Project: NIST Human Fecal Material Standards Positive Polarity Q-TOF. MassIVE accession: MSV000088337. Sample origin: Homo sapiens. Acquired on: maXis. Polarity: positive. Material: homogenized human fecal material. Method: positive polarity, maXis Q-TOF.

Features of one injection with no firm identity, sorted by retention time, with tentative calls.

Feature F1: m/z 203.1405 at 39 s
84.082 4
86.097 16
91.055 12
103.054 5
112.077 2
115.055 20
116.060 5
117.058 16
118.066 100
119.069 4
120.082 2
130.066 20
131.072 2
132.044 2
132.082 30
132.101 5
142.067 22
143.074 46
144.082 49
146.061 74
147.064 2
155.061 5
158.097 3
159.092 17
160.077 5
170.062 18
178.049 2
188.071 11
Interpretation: Tentatively Ala-Leu, CC(C)CC(NC(=O)C(C)N)C(=O)O or a related isomer (C9H18N2O3, [M+H]+). Much of the strong signal is not assigned to this ion.

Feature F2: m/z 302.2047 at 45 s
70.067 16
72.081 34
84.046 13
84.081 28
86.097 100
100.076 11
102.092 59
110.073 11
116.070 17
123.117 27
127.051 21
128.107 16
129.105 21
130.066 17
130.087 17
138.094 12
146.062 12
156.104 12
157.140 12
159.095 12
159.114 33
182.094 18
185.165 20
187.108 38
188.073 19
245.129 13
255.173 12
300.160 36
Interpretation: By mass alone: 129.105 C6H13N2O+, 116.070 C5H10NO2+, 86.097 C5H12N+, 84.081 C5H10N+, 84.046 C4H6NO+, 72.081 C4H10N+, 70.067 C4H8N+.

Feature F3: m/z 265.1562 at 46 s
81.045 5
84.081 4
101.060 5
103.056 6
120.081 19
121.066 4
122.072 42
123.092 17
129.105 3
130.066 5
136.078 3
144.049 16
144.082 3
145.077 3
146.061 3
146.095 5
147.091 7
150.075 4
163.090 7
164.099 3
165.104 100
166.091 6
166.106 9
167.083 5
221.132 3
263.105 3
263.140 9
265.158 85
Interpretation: Ranked ion formulas (unconfirmed): C14H21N2O3+ (score 0.35, explains 78%).

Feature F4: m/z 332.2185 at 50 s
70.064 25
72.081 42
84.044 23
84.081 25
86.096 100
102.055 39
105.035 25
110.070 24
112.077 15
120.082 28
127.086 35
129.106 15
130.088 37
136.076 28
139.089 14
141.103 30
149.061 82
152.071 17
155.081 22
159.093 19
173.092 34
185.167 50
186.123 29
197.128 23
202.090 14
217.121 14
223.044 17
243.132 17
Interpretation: Likely formula C15H29N3O5 ([M+H]+, ion C15H30N3O5+). A better scan would help confirm this. Estimated probability 0.87.
Annotated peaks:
- 217.121 C9H17N2O4+
- 197.128 C10H17N2O2+
- 185.167 C10H21N2O+
- 173.092 C7H13N2O3+
- 159.093 C10H11N2+
- 155.081 C7H11N2O2+
- 152.071 C8H10NO2+
- 149.061 C9H9O2+
- 141.103 C7H13N2O+
- 139.089 C7H11N2O+
- 136.076 C8H10NO+
- 130.088 C6H12NO2+
- 127.086 C6H11N2O+
- 120.082 C8H10N+
- 112.077 C6H10NO+
- 110.070 C5H8N3+
- 105.035 C7H5O+
- 102.055 C4H8NO2+
- 86.096 C5H12N+
- 84.081 C5H10N+
- 84.044 C4H6NO+
- 72.081 C4H10N+
- 70.064 C4H8N+
Candidates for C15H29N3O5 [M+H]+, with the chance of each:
- Val-Ile-Thr, CCC(C)C(NC(=O)C(N)C(C)C)C(=O)NC(C(=O)O)C(C)O (0.05)
- Val-Leu-Thr, CC(C)CC(NC(=O)C(N)C(C)C)C(=O)NC(C(=O)O)C(C)O (0.03)
- Leu-Ser-Ile, CCC(C)C(NC(=O)C(CO)NC(=O)C(N)CC(C)C)C(=O)O (0.03)
- Leu-Val-Thr, CC(C)CC(N)C(=O)NC(C(=O)NC(C(=O)O)C(C)O)C(C)C (0.03)
- other (0.86)

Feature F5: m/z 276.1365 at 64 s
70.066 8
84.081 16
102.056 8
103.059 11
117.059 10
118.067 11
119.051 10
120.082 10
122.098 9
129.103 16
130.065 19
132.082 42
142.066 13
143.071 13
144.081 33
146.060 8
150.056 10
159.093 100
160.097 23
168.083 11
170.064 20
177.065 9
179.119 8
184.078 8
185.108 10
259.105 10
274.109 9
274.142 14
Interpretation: Likely formula C14H17N3O3 ([M+H]+, ion C14H18N3O3+). Likely class: Carboxylic acids and derivatives. Estimated probability 0.86.
Annotated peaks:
- 185.108 C12H13N2+ (loss of C2H5NO3)
- 184.078 C12H10NO+ (loss of C2H8N2O2)
- 179.119 C10H15N2O+ (loss of C4H3NO2)
- 177.065 C9H9N2O2+ (loss of C5H9NO)
- 168.083 C12H10N+
- 159.093 C10H11N2+
- 150.056 C8H8NO2+
- 146.060 C9H8NO+
- 144.081 C10H10N+
- 143.071 C7H11O3+
- 142.066 C10H8N+
- 132.082 C9H10N+
- 130.065 C9H8N+
- 129.103 C6H13N2O+
- 122.098 C8H12N+
- 120.082 C8H10N+
- 119.051 C8H7O+
- 118.067 C8H8N+
- 102.056 C4H8NO2+
- 84.081 C5H10N+
- 70.066 C4H8N+
Candidates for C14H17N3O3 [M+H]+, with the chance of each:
- tryptophylalanine, CC(NC(=O)C(N)Cc1c[nH]c2ccccc12)C(=O)O (0.40)
- Alanyl-tryptophan, CC(N)C(=O)NC(Cc1c[nH]c2ccccc12)C(=O)O (0.17)
- NC(Cc1c[nH]c2ccccc12)C(=O)NCCC(=O)O (0.05)
- other (0.38)

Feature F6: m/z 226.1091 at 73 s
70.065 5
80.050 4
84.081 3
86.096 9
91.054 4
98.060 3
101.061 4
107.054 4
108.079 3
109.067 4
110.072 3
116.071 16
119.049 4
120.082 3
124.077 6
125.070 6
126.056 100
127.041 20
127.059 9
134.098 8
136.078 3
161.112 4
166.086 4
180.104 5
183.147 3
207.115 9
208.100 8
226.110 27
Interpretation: Likely formula C11H15NO4 ([M+H]+, ion C11H16NO4+). Estimated probability 0.79.
Annotated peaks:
- 226.110 C11H16NO4+ (precursor)
- 208.100 C11H14NO3+ (loss of H2O)
- 180.104 C10H14NO2+ (loss of CH2O2)
- 134.098 C9H12N+ (loss of C2H4O4)
- 127.041 C6H7O3+ (loss of C5H9NO)
- 126.056 C6H8NO2+
- 124.077 C7H10NO+
- 119.049 C8H7O+
- 116.071 C5H10NO2+
- 109.067 C7H9O+
- 101.061 C5H9O2+
- 86.096 C5H12N+
- 70.065 C4H8N+

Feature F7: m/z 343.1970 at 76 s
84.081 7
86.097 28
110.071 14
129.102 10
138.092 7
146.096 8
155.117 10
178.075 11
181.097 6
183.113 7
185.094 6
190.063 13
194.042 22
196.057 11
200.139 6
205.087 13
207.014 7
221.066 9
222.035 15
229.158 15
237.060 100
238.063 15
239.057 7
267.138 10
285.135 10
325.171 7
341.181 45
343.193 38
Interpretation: By mass alone: 86.097 C5H12N+, 84.081 C5H10N+.

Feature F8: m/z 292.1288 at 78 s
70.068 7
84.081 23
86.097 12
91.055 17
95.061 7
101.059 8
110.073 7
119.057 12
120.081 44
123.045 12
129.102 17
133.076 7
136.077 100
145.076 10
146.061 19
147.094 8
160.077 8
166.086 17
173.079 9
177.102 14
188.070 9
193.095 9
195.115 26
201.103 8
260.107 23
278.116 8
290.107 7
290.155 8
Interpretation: Ion formula probably C14H18N3O4+. A better scan would help confirm this. Estimated probability 0.81.
Annotated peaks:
- 278.116 C13H16N3O4+ (loss of CH2)
- 260.107 C13H14N3O3+ (loss of CH4O)
- 201.103 C12H13N2O+ (loss of C2H5NO3)
- 195.115 C10H15N2O2+ (loss of C4H3NO2)
- 188.070 C11H10NO2+
- 177.102 C10H13N2O+
- 166.086 C9H12NO2+
- 160.077 C10H10NO+
- 147.094 C9H11N2+
- 146.061 C9H8NO+
- 145.076 C9H9N2+
- 136.077 C8H10NO+
- 133.076 C8H9N2+
- 129.102 C6H13N2O+
- 123.045 C7H7O2+
- 120.081 C8H10N+
- 110.073 C5H8N3+
- 95.061 C5H7N2+
- 91.055 C7H7+
- 86.097 C5H12N+
- 84.081 C5H10N+
Candidates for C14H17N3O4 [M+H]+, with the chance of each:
- NC(CO)C(=O)NC(Cc1c[nH]c2ccccc12)C(=O)O (0.27)
- other (0.73)

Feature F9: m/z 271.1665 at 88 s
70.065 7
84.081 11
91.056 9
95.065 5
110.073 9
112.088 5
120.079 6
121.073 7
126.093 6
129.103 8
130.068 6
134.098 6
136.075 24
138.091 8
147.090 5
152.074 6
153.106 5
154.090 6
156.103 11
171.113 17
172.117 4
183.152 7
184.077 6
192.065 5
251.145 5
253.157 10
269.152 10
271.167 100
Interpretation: Likely formula C13H22N2O4 ([M+H]+, ion C13H23N2O4+). A better scan would help confirm this. Estimated probability 0.72.
Annotated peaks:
- 271.167 C13H23N2O4+ (precursor)
- 253.157 C13H21N2O3+ (loss of H2O)
- 183.152 C10H19N2O+ (loss of C3H4O3)
- 171.113 C8H15N2O2+
- 156.103 C8H14NO2+
- 138.091 C8H12NO+
- 136.075 C8H10NO+
- 134.098 C9H12N+
- 130.068 C9H8N+
- 129.103 C6H13N2O+
- 126.093 C7H12NO+
- 91.056 C7H7+
- 84.081 C5H10N+
- 70.065 C4H8N+

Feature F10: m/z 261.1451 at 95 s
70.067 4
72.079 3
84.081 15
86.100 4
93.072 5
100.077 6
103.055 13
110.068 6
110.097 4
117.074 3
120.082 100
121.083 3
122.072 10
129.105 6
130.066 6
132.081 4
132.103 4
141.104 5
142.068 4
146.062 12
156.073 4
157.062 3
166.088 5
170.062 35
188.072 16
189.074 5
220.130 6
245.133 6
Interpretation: By mass alone: 120.082 C8H10N+, 93.072 C7H9+, 84.081 C5H10N+.

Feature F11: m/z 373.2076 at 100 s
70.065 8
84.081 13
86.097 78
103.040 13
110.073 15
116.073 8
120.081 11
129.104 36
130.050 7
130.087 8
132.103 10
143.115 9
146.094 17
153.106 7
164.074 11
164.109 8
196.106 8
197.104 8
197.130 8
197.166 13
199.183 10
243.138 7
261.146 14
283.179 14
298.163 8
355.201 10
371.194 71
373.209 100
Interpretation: Neutral losses: H2O to 355.201. By mass alone: 116.073 C5H10NO2+, 86.097 C5H12N+, 84.081 C5H10N+, 70.065 C4H8N+. Ranked ion formulas (unconfirmed): C16H29N4O6+ (score 0.10, explains 96%).

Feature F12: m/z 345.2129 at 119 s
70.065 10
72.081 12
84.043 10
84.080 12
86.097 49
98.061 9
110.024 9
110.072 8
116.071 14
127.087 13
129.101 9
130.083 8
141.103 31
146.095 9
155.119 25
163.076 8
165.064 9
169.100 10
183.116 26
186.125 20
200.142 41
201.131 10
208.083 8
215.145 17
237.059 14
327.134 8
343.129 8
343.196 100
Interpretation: Likely formula C15H28N4O5 ([M+H]+, ion C15H29N4O5+). Estimated probability 0.96.
Annotated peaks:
- 200.142 C9H18N3O2+
- 186.125 C8H16N3O2+
- 169.100 C8H13N2O2+
- 163.076 C10H11O2+
- 155.119 C8H15N2O+
- 141.103 C7H13N2O+
- 129.101 C6H13N2O+
- 127.087 C6H11N2O+
- 116.071 C5H10NO2+
- 110.072 C5H8N3+
- 110.024 C5H4NO2+
- 98.061 C5H8NO+
- 86.097 C5H12N+
- 84.080 C5H10N+
- 72.081 C4H10N+
- 70.065 C4H8N+

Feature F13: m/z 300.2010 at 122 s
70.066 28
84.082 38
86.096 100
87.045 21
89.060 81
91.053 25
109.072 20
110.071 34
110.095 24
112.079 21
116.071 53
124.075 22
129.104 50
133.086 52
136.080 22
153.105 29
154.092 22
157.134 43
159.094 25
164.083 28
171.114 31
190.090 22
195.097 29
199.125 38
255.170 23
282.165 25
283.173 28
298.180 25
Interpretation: Ion formula probably C13H26N5O3+. This spectrum alone may not be enough to confirm it. Estimated probability 0.63.
Annotated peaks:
- 171.114 C8H15N2O2+
- 164.083 C8H10N3O+
- 159.094 C10H11N2+
- 157.134 C8H17N2O+
- 153.105 C8H13N2O+
- 129.104 C6H13N2O+
- 116.071 C5H10NO2+
- 110.071 C5H8N3+
- 87.045 C4H7O2+
- 86.096 C5H12N+
- 84.082 C5H10N+
- 70.066 C4H8N+

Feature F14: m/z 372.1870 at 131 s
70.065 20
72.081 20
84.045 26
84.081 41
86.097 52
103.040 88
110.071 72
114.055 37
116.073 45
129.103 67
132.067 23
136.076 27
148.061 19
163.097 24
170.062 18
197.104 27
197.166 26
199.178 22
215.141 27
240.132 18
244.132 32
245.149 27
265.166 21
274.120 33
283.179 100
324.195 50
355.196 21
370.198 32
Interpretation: By mass alone: 116.073 C5H10NO2+, 86.097 C5H12N+, 84.081 C5H10N+, 72.081 C4H10N+, 70.065 C4H8N+.

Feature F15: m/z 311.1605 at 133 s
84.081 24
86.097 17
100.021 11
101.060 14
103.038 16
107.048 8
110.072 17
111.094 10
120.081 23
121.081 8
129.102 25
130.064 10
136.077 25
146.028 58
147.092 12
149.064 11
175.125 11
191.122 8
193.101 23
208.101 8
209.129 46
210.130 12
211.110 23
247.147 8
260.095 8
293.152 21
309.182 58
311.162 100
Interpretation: Neutral losses: H2O to 293.152, CH2O2 + H2O to 247.147. By mass alone: 111.094 C6H11N2+, 103.038 C4H7O3+, 86.097 C5H12N+, 84.081 C5H10N+.

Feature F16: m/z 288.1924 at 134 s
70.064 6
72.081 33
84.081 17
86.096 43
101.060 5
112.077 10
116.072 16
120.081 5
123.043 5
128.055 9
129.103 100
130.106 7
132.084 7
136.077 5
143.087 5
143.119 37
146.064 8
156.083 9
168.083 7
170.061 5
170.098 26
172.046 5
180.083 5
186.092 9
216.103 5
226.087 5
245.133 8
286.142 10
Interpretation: Likely formula C13H25N3O4 ([M+H]+, ion C13H26N3O4+). Estimated probability 0.87.
Annotated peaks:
- 170.098 C12H12N+
- 156.083 C11H10N+
- 143.119 C7H15N2O+
- 143.087 C11H11+
- 136.077 C8H10NO+
- 129.103 C6H13N2O+
- 120.081 C8H10N+
- 116.072 C5H10NO2+
- 112.077 C6H10NO+
- 101.060 C5H9O2+
- 86.096 C5H12N+
- 84.081 C5H10N+
- 72.081 C4H10N+

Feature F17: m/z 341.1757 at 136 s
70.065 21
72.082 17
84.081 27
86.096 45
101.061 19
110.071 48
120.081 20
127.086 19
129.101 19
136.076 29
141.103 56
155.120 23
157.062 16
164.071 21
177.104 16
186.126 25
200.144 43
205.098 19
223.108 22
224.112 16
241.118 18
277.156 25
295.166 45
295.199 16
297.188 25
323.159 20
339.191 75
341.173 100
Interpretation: Ion formula probably C16H25N2O6+. A better scan would help confirm this. Estimated probability 0.64.
Annotated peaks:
- 341.173 C16H25N2O6+ (precursor)
- 323.159 C16H23N2O5+ (loss of H2O)
- 295.166 C15H23N2O4+ (loss of CH2O2)
- 277.156 C15H21N2O3+ (loss of CH2O2 + H2O)
- 241.118 C11H17N2O4+
- 223.108 C11H15N2O3+
- 205.098 C11H13N2O2+
- 200.144 C14H18N+
- 177.104 C10H13N2O+
- 164.071 C9H10NO2+
- 157.062 C6H9N2O3+
- 155.120 C8H15N2O+
- 141.103 C7H13N2O+
- 136.076 C8H10NO+
- 127.086 C6H11N2O+
- 120.081 C8H10N+
- 101.061 C5H9O2+
- 86.096 C5H12N+
- 84.081 C5H10N+
- 72.082 C4H10N+
- 70.065 C4H8N+

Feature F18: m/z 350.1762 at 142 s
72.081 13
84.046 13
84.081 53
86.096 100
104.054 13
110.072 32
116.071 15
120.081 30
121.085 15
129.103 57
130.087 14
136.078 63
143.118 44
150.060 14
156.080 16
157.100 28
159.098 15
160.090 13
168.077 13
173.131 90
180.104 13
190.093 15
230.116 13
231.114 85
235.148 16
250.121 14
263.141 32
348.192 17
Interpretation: By mass alone: 116.071 C5H10NO2+, 86.096 C5H12N+, 84.081 C5H10N+, 84.046 C4H6NO+, 72.081 C4H10N+. Ranked ion formulas (unconfirmed): C14H28N3O5S+ (score 0.09, explains 96%).

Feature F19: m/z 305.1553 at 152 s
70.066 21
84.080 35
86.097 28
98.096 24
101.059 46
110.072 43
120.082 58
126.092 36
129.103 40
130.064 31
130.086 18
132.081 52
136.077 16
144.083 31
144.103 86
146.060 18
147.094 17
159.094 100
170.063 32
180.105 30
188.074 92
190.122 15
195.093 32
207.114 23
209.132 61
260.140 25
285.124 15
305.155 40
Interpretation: By mass alone: 98.096 C6H12N+, 86.097 C5H12N+, 84.080 C5H10N+, 70.066 C4H8N+.
